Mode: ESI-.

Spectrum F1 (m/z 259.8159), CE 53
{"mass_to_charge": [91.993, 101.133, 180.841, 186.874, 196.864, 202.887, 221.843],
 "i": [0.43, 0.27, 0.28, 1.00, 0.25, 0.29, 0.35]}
Likely inorganic or metal-containing ion. It comes off at 28.6 min.

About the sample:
Organism: Mus musculus
Instrument: Thermo Q Exactive Orbitrap
Sample: material: duodenum intestinal content; time: 4 h after injection; treatment: vehicle (saline); treatment group: Vehicle; sample source: Intestinal content; chromatography: HILIC; Merck SeQuant ZIC-HILIC (150 x 2.1 mm, 5 µm)
Data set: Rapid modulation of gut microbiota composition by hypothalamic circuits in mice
